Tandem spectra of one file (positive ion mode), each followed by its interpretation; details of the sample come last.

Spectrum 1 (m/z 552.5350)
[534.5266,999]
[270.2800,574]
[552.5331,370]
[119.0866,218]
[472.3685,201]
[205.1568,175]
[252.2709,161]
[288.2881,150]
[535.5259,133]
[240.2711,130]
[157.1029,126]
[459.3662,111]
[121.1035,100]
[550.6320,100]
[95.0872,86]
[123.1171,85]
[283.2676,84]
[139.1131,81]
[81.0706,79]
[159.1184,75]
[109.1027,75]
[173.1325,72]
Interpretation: Likely formula C35H69NO3 ([M+H]+, ion C35H70NO3+). Likely class: Sphingolipids. RT = 547 s.
Peaks:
552.5331 C35H70NO3+ (precursor)
534.5266 C35H68NO2+
270.2800 C17H36NO+
252.2709 C17H34N+
240.2711 C16H34N+
159.1184 C12H15+
157.1029 C12H13+
139.1131 C9H15O+
123.1171 C9H15+
119.0866 C9H11+
109.1027 C8H13+
81.0706 C6H9+

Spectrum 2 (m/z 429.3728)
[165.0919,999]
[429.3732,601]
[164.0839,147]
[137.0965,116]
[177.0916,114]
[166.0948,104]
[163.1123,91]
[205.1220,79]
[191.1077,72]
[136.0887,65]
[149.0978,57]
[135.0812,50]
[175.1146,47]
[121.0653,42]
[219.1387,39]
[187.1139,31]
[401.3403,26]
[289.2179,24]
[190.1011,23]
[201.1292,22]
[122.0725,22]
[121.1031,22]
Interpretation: Likely formula C29H48O2 ([M+H]+, ion C29H49O2+). Likely class: Prenol lipids. RT = 552 s.
Peaks:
429.3732 C29H49O2+ (precursor)
191.1077 C12H15O2+
177.0916 C11H13O2+
165.0919 C10H13O2+
164.0839 C10H12O2+•
163.1123 C11H15O+
149.0978 C10H13O+
137.0965 C9H13O+
135.0812 C9H11O+
121.0653 C8H9O+
Structure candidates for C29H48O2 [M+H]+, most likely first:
C=C(C)CCCC(C)CCCC(C)CCCC1(C)CCc2c(C)c(O)c(C)c(C)c2O1, p=30%
C=C(C)C(CCC(C)CCCC(C)C)CCC1(C)CCc2c(C)c(O)c(C)c(C)c2O1, p=3%
not listed, p=67%

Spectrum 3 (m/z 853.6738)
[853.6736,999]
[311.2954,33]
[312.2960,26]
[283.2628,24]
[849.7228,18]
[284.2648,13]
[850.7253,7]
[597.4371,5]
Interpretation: The ion is C48H94NaO10+. Another ion of the same compound would help confirm this. RT = 552 s

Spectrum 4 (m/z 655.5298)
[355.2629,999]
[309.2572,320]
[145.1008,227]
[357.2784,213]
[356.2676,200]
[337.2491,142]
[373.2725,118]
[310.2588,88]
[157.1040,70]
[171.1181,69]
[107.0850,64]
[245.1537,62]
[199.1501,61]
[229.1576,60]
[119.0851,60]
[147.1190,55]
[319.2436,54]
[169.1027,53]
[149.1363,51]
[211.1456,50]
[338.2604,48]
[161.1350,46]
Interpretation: Small ions: 171.1181 C13H15+, 169.1027 C13H13+. RT = 552 s

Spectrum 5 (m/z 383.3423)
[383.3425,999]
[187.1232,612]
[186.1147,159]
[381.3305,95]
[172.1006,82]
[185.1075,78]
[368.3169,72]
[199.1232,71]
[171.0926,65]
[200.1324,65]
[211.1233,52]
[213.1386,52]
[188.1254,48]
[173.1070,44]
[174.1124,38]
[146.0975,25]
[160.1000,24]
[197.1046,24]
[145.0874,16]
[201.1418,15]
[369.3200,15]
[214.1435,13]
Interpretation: Ion formula probably C26H43N2+. RT = 553 s.
Peaks:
383.3425 C26H43N2+ (precursor)
200.1324 C13H16N2+•
199.1232 C13H15N2+
187.1232 C12H15N2+
185.1075 C12H13N2+
172.1006 C11H12N2+•
171.0926 C11H11N2+
146.0975 C10H12N+

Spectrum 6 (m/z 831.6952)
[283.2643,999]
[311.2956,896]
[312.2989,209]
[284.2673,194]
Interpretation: Ion formula probably C48H95O10+. Another ion of the same compound would help confirm this. RT = 555 s.
Peaks:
311.2956 C20H39O2+
283.2643 C18H35O2+

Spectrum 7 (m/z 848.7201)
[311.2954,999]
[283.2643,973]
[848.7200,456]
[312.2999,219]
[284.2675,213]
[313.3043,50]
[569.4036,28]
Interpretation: Tentatively CCCCCCCCCCCCCCCCCC(=O)OCCOCCOCCOCCOCCOCCOCCOC(=O)CCCCCCCCCCCCCCC or a related isomer (C48H94O10, [M+NH4]+). Likely class: Glycerolipids. RT = 556 s.
Peaks:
848.7200 C48H98NO10+ (precursor)
311.2954 C20H39O2+
283.2643 C18H35O2+
Structure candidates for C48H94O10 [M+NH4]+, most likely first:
CCCCCCCCCCCCCCCCCC(=O)OCCOCCOCCOCCOCCOCCOCCOC(=O)CCCCCCCCCCCCCCC, p=44%
not listed, p=56%

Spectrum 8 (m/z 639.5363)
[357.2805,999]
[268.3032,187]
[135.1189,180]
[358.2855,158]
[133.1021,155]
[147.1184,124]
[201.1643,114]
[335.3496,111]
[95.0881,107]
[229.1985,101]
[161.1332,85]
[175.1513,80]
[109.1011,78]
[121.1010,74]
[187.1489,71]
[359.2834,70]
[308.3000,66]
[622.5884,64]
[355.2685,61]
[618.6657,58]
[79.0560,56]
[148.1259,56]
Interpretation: Ion formula probably C42H71O4+. RT = 557 s.
Peaks:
357.2805 C24H37O2+
201.1643 C15H21+
187.1489 C14H19+
161.1332 C12H17+
147.1184 C11H15+
133.1021 C10H13+
121.1010 C9H13+
109.1011 C8H13+

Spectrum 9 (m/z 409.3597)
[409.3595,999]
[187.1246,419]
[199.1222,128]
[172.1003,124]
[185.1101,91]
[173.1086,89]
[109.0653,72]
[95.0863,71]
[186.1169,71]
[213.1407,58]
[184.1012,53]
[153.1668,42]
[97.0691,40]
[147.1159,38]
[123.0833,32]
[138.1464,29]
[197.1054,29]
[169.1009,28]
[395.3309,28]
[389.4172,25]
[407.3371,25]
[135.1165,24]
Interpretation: Small ions: 173.1086 C11H13N2+, 95.0863 C7H11+. RT = 560 s

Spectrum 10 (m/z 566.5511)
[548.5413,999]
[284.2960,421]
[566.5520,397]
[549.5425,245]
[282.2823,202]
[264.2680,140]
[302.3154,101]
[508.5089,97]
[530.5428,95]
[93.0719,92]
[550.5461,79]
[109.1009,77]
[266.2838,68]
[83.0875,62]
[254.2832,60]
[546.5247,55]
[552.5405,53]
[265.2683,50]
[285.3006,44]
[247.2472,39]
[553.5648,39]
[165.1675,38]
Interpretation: A weak lead: Cer 36:1;O2, C36H71NO3, [M+H]+. A better scan would help confirm this. RT = 561 s.
Peaks:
566.5520 C36H72NO3+ (precursor)
552.5405 C35H70NO3+
548.5413 C36H70NO2+
508.5089 C33H66NO2+
284.2960 C18H38NO+
282.2823 C18H36NO+
109.1009 C8H13+

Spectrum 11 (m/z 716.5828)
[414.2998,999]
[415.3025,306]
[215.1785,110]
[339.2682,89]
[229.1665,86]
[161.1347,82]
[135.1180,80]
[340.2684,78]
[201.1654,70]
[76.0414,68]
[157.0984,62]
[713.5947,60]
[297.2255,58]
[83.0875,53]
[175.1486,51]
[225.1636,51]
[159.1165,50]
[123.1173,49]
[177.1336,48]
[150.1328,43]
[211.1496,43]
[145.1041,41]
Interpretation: Likely formula C44H74O6 ([M+NH4]+, ion C44H78NO6+). A better scan would help confirm this. RT = 561 s.
Peaks:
211.1496 C16H19+
201.1654 C15H21+
175.1486 C13H19+
135.1180 C10H15+
123.1173 C9H15+

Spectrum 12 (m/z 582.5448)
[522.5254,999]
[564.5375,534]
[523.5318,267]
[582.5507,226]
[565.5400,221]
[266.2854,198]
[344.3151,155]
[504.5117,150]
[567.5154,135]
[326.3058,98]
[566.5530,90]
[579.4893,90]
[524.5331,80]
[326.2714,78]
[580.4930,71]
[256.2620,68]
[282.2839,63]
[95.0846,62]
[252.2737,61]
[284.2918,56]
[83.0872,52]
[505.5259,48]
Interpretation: Ion formula probably C36H72NO4+. RT = 563 s.
Peaks:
582.5507 C36H72NO4+ (precursor)
564.5375 C36H70NO3+
522.5254 C34H68NO2+
326.3058 C20H40NO2+
326.2714 C19H36NO3+
266.2854 C18H36N+

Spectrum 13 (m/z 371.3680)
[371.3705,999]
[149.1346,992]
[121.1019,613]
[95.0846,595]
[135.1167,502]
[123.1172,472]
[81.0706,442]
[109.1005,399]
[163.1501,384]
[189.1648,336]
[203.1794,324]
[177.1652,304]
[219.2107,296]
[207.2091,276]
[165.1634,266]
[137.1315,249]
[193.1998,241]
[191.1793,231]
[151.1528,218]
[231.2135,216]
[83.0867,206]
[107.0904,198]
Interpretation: The ion is C27H47+. A better scan would help confirm this. RT = 564 s

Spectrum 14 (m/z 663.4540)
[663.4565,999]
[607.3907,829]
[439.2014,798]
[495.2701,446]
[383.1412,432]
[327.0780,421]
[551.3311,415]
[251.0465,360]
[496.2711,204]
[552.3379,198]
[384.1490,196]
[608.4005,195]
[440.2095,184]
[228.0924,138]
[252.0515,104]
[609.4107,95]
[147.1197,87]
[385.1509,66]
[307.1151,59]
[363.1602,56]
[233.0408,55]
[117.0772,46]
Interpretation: Likely Tris(2,4-di-tert-butylphenyl)phosphate, CC(C)(C)c1ccc(OP(=O)(Oc2ccc(C(C)(C)C)cc2C(C)(C)C)Oc2ccc(C(C)(C)C)cc2C(C)(C)C)c(C(C)(C)C)c1 (C42H63O4P, [M+H]+). RT = 566 s

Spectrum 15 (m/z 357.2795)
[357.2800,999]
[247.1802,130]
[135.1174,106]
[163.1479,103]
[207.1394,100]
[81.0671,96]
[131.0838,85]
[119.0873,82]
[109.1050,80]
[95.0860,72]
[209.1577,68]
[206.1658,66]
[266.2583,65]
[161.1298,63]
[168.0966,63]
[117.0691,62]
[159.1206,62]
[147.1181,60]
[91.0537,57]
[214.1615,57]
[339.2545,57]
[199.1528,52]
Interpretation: The ion is C24H37O2+. RT = 571 s

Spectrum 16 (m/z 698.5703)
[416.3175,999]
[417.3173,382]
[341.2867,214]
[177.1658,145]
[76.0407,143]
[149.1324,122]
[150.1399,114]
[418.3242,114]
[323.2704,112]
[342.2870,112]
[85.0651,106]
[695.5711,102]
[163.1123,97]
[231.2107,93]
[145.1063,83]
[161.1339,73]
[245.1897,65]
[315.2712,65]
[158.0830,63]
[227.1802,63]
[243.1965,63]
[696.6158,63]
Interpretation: Ion formula probably C44H76NO5+. A better scan would help confirm this. RT = 577 s.
Peaks:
416.3175 C26H42NO3+
341.2867 C24H37O+
315.2712 C22H35O+
243.1965 C14H27O3+
227.1802 C17H23+
177.1658 C13H21+
163.1123 C11H15O+
161.1339 C12H17+
158.0830 C7H12NO3+
149.1324 C11H17+
85.0651 C5H9O+
76.0407 C2H6NO2+
Structure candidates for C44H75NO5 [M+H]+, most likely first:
CCCCCCCCC=CCCCCCCCC(=O)OC1CCC2(C)C(CCC3C2CCC2(C)C(C(C)CCC(=O)NCC(=O)O)CCC32)C1, p=28%
not listed, p=72%

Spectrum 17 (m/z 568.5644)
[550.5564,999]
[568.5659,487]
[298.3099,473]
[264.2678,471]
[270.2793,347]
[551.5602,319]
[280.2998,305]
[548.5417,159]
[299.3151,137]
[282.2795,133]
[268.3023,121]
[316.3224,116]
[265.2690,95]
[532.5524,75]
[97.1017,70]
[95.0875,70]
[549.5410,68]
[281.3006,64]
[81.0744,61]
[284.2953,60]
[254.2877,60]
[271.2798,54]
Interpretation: Probably Cer 36:0;O2, C36H73NO3, as [M+H]+. RT = 596 s

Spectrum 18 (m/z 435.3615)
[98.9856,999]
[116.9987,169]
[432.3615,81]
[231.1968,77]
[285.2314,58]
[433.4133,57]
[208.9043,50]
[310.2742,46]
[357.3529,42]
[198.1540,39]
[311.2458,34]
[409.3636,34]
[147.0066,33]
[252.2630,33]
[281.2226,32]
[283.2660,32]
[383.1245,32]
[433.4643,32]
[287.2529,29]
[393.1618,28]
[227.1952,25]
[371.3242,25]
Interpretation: Likely formula C24H51O4P ([M+H]+, ion C24H52O4P+). Likely class: Organic phosphoric acids and derivatives. RT = 598 s.
Peaks:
98.9856 H4O4P+
Structure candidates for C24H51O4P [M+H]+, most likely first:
Tris(2-ethylhexyl)phosphate, CCCCC(CC)COP(=O)(OCC(CC)CCCC)OCC(CC)CCCC, p=30%
trioctyl phosphate, CCCCCCCCOP(=O)(OCCCCCCCC)OCCCCCCCC, p=14%
tris(6-methylheptan-2-yl) phosphate, CC(C)CCCC(C)OP(=O)(OC(C)CCCC(C)C)OC(C)CCCC(C)C, p=6%
trioctan-4-yl phosphate, CCCCC(CCC)OP(=O)(OC(CCC)CCCC)OC(CCC)CCCC, p=4%
tris(5-methylheptyl) phosphate, CCC(C)CCCCOP(=O)(OCCCCC(C)CC)OCCCCC(C)CC, p=4%
not listed, p=42%

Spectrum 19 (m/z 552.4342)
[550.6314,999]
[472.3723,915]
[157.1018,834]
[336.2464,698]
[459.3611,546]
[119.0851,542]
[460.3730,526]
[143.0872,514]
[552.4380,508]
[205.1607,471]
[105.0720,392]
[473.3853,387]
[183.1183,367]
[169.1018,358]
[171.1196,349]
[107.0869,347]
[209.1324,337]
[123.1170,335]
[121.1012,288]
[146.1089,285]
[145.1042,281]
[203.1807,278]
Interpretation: Small ions: 169.1018 C13H13+, 157.1018 C12H13+, 143.0872 C11H11+, 123.1170 C9H15+, 121.1012 C9H13+, 107.0869 C8H11+. RT = 599 s

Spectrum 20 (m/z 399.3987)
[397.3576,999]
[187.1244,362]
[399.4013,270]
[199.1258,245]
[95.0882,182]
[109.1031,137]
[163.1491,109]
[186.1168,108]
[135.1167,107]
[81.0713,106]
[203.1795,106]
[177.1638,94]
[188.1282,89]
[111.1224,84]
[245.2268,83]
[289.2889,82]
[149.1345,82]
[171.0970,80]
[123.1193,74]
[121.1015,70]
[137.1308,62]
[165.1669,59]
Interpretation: The ion is C29H51+. A better scan would help confirm this. Much of the strong signal is not assigned to this ion. RT = 600 s

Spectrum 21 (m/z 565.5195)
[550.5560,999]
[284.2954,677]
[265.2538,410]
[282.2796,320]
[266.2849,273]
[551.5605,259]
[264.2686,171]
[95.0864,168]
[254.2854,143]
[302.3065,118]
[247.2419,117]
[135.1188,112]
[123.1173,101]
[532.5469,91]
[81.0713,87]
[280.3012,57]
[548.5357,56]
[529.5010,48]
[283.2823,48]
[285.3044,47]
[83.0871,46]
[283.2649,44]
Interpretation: The ion is C36H69O4+. A better scan would help confirm this. Much of the strong signal is not assigned to this ion. RT = 602 s

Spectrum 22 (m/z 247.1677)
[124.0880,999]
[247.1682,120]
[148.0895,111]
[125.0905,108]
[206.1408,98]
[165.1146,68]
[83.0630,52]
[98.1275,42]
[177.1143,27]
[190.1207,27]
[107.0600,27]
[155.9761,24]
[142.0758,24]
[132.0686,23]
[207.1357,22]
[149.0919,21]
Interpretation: The ion is C12H19N6+. A better scan would help confirm this. RT = 610 s.
Peaks:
247.1682 C12H19N6+ (precursor)
206.1408 C10H16N5+
165.1146 C8H13N4+
124.0880 C6H10N3+

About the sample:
Sample origin: Homo sapiens
Mass spectrometer: maXis
Preparation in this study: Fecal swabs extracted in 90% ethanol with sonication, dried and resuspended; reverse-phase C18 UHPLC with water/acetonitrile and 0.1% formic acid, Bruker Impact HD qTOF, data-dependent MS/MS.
Material: feces (swab extract)
Extract: 90% ethanol
Data set: AMG 500 09202016
Tags: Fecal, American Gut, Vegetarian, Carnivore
